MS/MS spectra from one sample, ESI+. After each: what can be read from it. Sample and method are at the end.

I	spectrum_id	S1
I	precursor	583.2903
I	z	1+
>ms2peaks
583.2914 | 100.0 [C34H39N4O5+ (precursor)]
568.2677 | 2.3
552.2732 | 6.2 [C33H36N4O4+•]
551.2646 | 8.8 [C33H35N4O4+]
536.2417 | 16.7 [C32H32N4O4+•]
519.2391 | 5.9 [C32H31N4O3+]
509.2594 | 2.0
496.2463 | 5.8 [C30H32N4O3+•]
494.6760 | 2.2
481.2239 | 4.9 [C29H29N4O3+]
479.2449 | 5.0 [C30H31N4O2+]
464.2200 | 5.5 [C26H30N3O5+]
463.2129 | 24.7 [C29H27N4O2+]
449.1971 | 18.1 [C28H25N4O2+]
439.3020 | 2.3 [C32H39O+]
436.2244 | 2.6 [C25H30N3O4+]
381.6883 | 2.0
285.2362 | 2.4
223.1479 | 2.4 [C17H19+]
221.1536 | 9.1 [C14H21O2+]
203.1434 | 2.4 [C14H19O+]
197.1336 | 2.4 [C15H17+]
195.7773 | 2.1
171.1170 | 2.8 [C13H15+]
169.1011 | 2.2 [C13H13+]
167.1070 | 2.4 [C10H15O2+]
165.0910 | 5.9 [C10H13O2+]
157.1018 | 3.0 [C12H13+]
145.1014 | 4.2 [C11H13+]
133.1014 | 2.8 [C10H13+]
121.1015 | 3.7 [C9H13+]
119.0855 | 3.8 [C9H11+]
107.0858 | 3.1 [C8H11+]
93.0705 | 2.0 [C7H9+]
85.0073 | 2.5
78.0301 | 2.0
Assignment: Best ion formula, uncertain: C34H39N4O5+. Estimated probability 0.69. It comes off at 17.3 min.

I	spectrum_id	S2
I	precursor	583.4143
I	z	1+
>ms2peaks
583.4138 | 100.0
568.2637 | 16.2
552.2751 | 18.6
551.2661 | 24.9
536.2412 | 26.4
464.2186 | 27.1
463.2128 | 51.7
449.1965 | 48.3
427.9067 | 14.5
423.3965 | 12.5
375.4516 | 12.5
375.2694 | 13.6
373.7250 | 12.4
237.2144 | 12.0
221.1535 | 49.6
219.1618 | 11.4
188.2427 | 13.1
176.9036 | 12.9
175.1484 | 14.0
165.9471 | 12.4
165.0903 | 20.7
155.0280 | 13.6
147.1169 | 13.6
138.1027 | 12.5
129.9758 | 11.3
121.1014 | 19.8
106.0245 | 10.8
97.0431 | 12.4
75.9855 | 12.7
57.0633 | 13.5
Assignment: By mass alone: 147.1169 C11H15+, 138.1027 C7H12N3+, 121.1014 C9H13+. It comes off at 17.3 min.

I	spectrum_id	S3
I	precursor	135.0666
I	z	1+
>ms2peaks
135.0667 | 100.0 [C6H7N4+ (precursor)]
130.1659 | 3.0
111.1320 | 2.8
108.0562 | 12.6 [C5H6N3+]
107.0861 | 2.9
97.0415 | 3.1
93.0452 | 6.7 [C5H5N2+]
67.0298 | 3.7 [C3H3N2+]
55.9109 | 2.8
Assignment: Likely formula C6H6N4 ([M+H]+, ion C6H7N4+). Estimated probability 0.90. It comes off at 17.6 min.
Structure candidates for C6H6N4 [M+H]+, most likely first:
- 4-amino-2-methylpyrimidine-5-carbonitrile, Cc1ncc(C#N)c(N)n1 17%
- 6,7-dihydropteridine, c1ncc2c(n1)=NCCN=2 14%
- 7H-pyrrolo[3,2-d]pyrimidin-2-amine, Nc1ncc2c(n1)CC=N2 10%
- 1H-imidazo[4,5-b]pyridin-6-amine, Nc1cnc2nc[nH]c2c1 4%
- something else 55%

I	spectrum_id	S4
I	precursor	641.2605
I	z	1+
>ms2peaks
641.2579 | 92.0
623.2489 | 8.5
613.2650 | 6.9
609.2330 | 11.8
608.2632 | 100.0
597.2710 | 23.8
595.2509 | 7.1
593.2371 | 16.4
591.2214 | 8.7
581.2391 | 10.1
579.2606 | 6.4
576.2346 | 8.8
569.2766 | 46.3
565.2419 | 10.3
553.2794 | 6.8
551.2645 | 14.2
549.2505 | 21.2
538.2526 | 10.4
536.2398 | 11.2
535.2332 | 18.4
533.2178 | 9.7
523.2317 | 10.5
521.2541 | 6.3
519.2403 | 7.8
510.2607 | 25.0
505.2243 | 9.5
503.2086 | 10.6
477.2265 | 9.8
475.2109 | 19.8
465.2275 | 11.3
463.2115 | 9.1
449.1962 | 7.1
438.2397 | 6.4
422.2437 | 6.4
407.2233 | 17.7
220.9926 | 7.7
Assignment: Precursor loses CO2 to 597.2710. It comes off at 17.6 min.

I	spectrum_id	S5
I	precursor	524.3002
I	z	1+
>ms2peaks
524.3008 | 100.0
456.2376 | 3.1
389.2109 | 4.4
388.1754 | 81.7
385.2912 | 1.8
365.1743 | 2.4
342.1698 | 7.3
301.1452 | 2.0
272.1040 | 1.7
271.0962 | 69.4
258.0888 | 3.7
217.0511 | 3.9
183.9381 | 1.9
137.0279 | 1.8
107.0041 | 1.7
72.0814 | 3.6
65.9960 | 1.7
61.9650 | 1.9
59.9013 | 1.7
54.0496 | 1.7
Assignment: Candidate ion formulas, none certain: C31H42NO6+ (score 0.75, explains 73%). Assuming C31H42NO6+: fragment formulas: 389.2109 C26H29O3+, 388.1754 C21H26NO6+, 342.1698 C20H24NO4+, 271.0962 C16H15O4+, 217.0511 C12H9O4+, 72.0814 C4H10N+. It comes off at 17.6 min.

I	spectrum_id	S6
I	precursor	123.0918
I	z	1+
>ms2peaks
123.0919 | 100.0 [C7H11N2+ (precursor)]
106.0937 | 3.3
106.0403 | 3.3
96.0816 | 4.1 [C6H10N+]
96.0642 | 4.8
96.0561 | 9.7
96.0452 | 4.7
95.1084 | 3.5
95.0610 | 3.9 [C5H7N2+]
83.0566 | 3.7
82.0658 | 7.0 [C5H8N+]
82.0488 | 5.8
82.0404 | 5.3
81.0705 | 5.5 [C6H9+]
81.0454 | 9.7 [C4H5N2+]
80.0501 | 6.3 [C5H6N+]
67.0551 | 3.1 [C5H7+]
54.0347 | 4.7 [C3H4N+]
Assignment: Ion formula C7H11N2+; adduct and structure open. Estimated probability 1.00. It comes off at 17.6 min.

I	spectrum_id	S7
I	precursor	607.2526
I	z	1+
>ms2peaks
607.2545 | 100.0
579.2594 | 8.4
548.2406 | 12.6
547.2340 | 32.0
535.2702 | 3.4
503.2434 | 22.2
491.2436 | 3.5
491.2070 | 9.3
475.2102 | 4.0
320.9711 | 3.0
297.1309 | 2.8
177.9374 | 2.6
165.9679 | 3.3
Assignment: Precursor loses CO to 579.2594, C2H4O2 to 547.2340, C5H8O4 to 475.2102. It comes off at 17.8 min.

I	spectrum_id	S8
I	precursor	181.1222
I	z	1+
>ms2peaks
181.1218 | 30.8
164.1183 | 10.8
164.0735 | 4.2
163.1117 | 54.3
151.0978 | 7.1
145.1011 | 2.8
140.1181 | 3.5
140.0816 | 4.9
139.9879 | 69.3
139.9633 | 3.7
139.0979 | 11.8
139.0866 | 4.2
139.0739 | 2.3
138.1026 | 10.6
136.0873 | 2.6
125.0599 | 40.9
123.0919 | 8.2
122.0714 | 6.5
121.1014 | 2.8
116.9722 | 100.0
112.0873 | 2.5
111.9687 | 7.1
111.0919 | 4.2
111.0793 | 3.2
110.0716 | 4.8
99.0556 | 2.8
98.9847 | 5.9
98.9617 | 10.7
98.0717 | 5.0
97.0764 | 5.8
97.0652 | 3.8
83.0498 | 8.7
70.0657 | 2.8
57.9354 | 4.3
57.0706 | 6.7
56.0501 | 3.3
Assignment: Best ion formula, uncertain: C11H17O2+. Much of the strong signal is not assigned to this ion. It comes off at 17.8 min.

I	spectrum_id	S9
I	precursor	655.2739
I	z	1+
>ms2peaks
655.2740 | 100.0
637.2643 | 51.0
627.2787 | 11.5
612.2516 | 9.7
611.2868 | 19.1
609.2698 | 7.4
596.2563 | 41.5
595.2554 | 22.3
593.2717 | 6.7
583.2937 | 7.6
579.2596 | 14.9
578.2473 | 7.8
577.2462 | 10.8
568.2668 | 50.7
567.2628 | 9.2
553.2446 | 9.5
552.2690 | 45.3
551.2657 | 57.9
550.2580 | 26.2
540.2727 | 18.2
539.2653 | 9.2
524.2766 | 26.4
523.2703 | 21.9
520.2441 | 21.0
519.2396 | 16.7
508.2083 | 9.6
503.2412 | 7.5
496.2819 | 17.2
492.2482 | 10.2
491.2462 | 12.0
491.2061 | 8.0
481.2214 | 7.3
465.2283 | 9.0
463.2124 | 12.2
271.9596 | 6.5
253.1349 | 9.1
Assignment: Candidate ion formulas, none certain: C35H42F2N2O6P+ (score 0.74, explains 100%); C34H40N4NaO8+ (score 0.26, explains 93%). The first would be C35H41F2N2O6P as [M+H]+. Assuming C35H42F2N2O6P+: assigned ions: 637.2643 C35H40F2N2O5P+, 627.2787 C34H42F2N2O5P+, 611.2868 C34H42F2N2O4P+, 609.2698 C34H40F2N2O4P+, 596.2563 C33H40FNO6P+, 595.2554 C33H38F2N2O4P+, 579.2596 C33H38F2N2O3P+, 567.2628 C31H40N2O6P+, 503.2412 C32H33F2O3+, 496.2819 C34H36F2N+, 491.2462 C29H36N2O3P+. Precursor loses H2O to 637.2643, CO2 to 611.2868, CH2O2 to 609.2698, C2H4O2 to 595.2554. It comes off at 18.0 min.

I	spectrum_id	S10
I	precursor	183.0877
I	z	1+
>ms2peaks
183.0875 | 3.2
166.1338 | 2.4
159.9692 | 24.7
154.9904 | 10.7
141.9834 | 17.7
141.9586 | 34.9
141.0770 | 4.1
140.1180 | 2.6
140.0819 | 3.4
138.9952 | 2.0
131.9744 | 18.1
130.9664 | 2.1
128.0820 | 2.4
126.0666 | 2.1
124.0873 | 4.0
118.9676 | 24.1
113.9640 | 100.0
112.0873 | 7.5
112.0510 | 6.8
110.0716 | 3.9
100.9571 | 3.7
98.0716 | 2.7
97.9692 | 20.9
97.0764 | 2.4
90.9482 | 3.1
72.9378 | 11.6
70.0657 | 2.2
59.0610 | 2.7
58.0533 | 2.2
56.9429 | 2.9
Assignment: Ion formula C7H11N4O2+; adduct and structure open. Possibly formed in the source. Much of the strong signal is not assigned to this ion. It comes off at 18.1 min.

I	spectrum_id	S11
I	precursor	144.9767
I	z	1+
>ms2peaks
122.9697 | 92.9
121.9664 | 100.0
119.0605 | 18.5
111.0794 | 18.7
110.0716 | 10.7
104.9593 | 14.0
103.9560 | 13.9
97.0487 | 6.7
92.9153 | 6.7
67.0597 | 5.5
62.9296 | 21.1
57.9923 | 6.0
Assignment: Likely inorganic or metal-containing ion. Estimated probability 0.80. It comes off at 18.1 min.

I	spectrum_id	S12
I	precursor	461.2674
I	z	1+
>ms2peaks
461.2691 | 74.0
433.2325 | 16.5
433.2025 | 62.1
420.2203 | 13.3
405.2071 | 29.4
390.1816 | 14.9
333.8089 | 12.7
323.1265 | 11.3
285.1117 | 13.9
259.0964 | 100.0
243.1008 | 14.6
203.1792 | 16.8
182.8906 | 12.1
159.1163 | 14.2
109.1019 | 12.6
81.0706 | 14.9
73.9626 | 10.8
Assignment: Precursor loses C4H8 to 405.2071. By mass alone: 109.1019 C8H13+, 81.0706 C6H9+. It comes off at 18.1 min.

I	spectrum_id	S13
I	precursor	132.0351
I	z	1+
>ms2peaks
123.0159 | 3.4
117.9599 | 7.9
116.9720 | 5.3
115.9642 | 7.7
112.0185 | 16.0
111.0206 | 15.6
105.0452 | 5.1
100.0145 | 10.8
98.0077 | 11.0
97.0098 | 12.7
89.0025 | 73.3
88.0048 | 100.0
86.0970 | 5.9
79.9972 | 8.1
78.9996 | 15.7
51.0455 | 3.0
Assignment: Not annotated. It comes off at 18.1 min.

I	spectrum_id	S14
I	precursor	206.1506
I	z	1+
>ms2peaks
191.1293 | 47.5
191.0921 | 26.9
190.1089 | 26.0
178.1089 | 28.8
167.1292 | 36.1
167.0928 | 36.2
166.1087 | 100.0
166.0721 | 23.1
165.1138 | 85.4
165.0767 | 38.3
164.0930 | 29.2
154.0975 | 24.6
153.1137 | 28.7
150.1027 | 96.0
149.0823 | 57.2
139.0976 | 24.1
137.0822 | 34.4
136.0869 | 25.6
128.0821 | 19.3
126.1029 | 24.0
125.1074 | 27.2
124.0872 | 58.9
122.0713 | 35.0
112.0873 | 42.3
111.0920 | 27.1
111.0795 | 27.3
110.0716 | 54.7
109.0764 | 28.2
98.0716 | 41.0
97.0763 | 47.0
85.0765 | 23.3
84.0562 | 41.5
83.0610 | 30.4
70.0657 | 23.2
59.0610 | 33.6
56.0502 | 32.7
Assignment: By mass alone: 139.0976 C6H11N4+, 136.0869 C7H10N3+, 85.0765 C4H9N2+, 70.0657 C4H8N+, 59.0610 C2H7N2+, 56.0502 C3H6N+. It comes off at 18.1 min.

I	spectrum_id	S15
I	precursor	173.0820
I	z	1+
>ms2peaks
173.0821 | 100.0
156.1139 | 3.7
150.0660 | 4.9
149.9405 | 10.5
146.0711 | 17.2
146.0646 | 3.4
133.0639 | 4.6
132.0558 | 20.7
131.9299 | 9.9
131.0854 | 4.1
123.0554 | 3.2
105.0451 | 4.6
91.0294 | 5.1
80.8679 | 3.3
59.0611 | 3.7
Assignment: Precursor loses HCN to 146.0711. By mass alone: 146.0711 C8H8N3+, 132.0558 C7H6N3+, 131.0854 C10H11+, 105.0451 C6H5N2+, 91.0294 C5H3N2+. It comes off at 18.3 min.

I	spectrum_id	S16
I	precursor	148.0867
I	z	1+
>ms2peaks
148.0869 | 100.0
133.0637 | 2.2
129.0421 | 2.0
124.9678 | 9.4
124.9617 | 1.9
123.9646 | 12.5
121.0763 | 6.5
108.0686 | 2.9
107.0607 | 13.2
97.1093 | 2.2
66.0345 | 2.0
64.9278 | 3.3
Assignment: Ion formula C8H10N3+; adduct and structure open. It comes off at 18.3 min.

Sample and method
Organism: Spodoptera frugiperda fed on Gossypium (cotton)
Acquired on: Q Exactive
Preparation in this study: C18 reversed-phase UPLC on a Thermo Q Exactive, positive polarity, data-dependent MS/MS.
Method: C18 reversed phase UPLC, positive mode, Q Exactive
Material: larval midgut content
Study: Massive Cotton pos gutcontent faeces
MassIVE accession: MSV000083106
